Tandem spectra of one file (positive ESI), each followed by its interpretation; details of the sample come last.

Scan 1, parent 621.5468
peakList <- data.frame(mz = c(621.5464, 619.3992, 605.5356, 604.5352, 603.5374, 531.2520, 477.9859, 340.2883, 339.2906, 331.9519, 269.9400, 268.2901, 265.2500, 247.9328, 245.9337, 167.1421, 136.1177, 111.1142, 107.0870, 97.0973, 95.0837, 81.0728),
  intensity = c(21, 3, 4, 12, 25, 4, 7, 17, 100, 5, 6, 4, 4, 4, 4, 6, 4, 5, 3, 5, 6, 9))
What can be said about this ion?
The ion is C39H73O5+. A better scan would help confirm this. It comes off at 704 s.

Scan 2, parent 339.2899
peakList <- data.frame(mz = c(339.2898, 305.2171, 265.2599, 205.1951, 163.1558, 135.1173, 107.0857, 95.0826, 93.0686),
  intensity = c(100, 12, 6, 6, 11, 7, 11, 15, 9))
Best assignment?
Tentative composition C21H39O3+. Possibly formed in the source. It comes off at 706 s.

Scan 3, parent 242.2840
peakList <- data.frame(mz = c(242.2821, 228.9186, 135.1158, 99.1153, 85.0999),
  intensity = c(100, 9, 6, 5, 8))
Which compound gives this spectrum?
The ion is C16H36N+. It comes off at 743 s.

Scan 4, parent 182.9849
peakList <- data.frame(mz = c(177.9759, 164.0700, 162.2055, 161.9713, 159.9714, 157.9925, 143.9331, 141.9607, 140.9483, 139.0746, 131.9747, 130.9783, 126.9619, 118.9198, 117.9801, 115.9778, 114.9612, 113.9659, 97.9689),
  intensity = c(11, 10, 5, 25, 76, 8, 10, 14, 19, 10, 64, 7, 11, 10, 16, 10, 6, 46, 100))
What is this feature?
Reads as inorganic or metal-containing ion. Estimated probability 0.80. It comes off at 760 s.

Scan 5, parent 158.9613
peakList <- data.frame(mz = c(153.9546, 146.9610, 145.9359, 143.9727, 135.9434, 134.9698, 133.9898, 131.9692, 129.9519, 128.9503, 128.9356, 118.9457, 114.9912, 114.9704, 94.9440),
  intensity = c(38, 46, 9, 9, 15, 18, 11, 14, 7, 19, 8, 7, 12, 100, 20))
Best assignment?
Reads as inorganic or metal-containing ion. Estimated probability 0.80. It comes off at 761 s.

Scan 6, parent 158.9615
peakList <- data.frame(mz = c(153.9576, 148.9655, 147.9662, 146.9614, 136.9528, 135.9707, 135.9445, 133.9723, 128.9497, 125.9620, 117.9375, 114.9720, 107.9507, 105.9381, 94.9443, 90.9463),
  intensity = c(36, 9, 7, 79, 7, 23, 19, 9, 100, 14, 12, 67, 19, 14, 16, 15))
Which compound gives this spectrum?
Reads as inorganic or metal-containing ion. Estimated probability 0.80. It comes off at 762 s.

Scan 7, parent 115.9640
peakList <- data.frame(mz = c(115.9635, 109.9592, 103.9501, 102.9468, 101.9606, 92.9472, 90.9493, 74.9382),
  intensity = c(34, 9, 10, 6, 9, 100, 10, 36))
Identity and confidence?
Reads as inorganic or metal-containing ion. Estimated probability 0.80. It comes off at 764 s.

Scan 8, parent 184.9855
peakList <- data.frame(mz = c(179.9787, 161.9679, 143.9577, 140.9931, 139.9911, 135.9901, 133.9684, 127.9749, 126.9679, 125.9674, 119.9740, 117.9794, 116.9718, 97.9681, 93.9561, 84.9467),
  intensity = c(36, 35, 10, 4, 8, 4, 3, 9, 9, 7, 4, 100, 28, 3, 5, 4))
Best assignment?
Reads as inorganic or metal-containing ion. Estimated probability 0.80. It comes off at 764 s.

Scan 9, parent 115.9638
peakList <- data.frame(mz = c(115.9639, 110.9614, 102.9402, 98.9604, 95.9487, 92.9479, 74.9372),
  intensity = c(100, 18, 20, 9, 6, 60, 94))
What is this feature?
Reads as inorganic or metal-containing ion. Estimated probability 0.80. It comes off at 766 s.

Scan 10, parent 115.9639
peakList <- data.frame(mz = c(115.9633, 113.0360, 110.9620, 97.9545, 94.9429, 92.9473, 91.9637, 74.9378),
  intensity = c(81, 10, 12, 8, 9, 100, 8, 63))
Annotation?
Reads as inorganic or metal-containing ion. Estimated probability 0.80. It comes off at 767 s.

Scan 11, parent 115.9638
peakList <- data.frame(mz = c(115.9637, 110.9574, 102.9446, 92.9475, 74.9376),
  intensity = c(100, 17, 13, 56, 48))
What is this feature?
Reads as inorganic or metal-containing ion. Estimated probability 0.80. It comes off at 767 s.

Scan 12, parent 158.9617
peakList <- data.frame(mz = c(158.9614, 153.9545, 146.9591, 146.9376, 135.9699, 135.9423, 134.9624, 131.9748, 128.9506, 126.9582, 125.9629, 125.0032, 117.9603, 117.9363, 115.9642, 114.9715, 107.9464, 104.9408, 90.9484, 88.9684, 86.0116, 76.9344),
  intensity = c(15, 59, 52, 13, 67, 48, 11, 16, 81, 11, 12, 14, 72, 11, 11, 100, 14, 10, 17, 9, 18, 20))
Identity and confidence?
Reads as inorganic or metal-containing ion. Estimated probability 0.80. It comes off at 767 s.

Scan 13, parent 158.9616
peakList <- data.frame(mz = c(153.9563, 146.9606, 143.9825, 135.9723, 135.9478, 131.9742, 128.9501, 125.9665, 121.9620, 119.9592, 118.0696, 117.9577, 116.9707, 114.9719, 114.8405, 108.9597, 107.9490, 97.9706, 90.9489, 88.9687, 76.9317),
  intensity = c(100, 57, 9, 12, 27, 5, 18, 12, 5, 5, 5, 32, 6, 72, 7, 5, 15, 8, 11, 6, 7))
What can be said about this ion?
Reads as inorganic or metal-containing ion. Estimated probability 0.80. It comes off at 768 s.

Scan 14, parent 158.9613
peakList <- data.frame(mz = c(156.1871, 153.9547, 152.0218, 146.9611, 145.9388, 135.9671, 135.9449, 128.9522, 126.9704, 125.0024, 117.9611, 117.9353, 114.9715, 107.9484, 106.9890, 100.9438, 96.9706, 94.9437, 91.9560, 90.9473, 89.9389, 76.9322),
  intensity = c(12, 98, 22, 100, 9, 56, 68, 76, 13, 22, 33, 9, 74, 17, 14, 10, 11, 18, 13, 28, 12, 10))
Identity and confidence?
Reads as inorganic or metal-containing ion. Estimated probability 0.80. It comes off at 769 s.

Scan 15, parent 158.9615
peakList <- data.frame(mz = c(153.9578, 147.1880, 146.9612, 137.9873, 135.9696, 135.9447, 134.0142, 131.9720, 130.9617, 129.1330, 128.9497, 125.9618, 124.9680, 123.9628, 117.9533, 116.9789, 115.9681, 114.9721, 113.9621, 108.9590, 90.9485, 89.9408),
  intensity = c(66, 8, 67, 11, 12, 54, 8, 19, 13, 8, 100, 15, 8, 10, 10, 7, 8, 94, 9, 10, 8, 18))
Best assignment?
Reads as inorganic or metal-containing ion. Estimated probability 0.80. It comes off at 770 s.

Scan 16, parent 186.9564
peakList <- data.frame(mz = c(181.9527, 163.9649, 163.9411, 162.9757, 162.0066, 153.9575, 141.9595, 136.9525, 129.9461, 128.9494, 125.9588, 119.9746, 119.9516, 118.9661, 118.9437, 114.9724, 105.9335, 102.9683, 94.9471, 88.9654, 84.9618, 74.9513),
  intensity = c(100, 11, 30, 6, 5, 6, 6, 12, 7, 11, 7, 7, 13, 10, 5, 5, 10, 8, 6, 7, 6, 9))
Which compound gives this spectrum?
Reads as inorganic or metal-containing ion. Estimated probability 0.80. It comes off at 770 s.

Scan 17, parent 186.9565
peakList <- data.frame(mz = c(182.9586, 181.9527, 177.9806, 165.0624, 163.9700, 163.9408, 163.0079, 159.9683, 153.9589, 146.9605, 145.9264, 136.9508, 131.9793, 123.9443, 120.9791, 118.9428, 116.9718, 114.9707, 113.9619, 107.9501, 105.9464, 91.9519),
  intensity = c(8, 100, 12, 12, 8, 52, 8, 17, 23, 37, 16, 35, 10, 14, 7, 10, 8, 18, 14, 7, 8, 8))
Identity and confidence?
Reads as inorganic or metal-containing ion. Estimated probability 0.80. It comes off at 771 s.

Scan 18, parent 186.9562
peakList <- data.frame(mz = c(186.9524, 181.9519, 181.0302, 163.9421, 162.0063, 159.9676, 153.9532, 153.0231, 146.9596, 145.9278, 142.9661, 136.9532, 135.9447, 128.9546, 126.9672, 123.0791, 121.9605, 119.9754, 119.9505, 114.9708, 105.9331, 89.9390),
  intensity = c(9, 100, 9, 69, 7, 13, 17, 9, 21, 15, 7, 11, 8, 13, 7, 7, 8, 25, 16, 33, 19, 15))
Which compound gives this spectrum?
Reads as inorganic or metal-containing ion. Estimated probability 0.80. It comes off at 772 s.

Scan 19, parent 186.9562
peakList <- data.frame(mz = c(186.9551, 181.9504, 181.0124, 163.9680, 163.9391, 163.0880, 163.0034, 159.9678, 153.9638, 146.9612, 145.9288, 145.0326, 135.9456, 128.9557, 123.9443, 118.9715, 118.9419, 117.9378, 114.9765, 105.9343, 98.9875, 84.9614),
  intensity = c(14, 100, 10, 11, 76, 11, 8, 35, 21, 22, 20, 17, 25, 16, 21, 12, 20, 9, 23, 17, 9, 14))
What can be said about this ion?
Reads as inorganic or metal-containing ion. Estimated probability 0.65. It comes off at 773 s.

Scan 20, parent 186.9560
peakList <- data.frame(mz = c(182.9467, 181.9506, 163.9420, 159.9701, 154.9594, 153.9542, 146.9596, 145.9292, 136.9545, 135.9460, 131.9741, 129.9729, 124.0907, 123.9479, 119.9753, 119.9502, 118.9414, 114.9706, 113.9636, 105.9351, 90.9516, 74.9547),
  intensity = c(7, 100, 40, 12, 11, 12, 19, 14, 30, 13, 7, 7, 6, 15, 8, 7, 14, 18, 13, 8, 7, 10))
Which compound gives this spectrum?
Reads as inorganic or metal-containing ion. Estimated probability 0.80. It comes off at 774 s.

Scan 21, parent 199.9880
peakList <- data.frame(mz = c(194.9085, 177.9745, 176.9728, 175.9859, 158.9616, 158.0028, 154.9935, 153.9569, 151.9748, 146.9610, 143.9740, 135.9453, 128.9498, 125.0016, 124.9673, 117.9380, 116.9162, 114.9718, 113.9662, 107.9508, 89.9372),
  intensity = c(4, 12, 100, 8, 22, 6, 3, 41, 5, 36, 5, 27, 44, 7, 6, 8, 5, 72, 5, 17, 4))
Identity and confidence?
Reads as inorganic or metal-containing ion. Estimated probability 0.80. It comes off at 775 s.

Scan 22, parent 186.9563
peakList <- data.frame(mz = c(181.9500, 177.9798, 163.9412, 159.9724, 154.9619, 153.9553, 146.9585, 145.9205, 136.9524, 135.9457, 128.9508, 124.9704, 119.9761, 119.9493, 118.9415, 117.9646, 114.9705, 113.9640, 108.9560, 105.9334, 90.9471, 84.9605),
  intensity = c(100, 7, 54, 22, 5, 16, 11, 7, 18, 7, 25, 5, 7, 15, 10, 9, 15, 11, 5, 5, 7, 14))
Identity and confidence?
Reads as inorganic or metal-containing ion. Estimated probability 0.80. It comes off at 775 s.

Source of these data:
Source: Homo sapiens
Mass spectrometer: maXis
Sample: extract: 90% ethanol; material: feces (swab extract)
Data set: AMG 500 09202016
Tags: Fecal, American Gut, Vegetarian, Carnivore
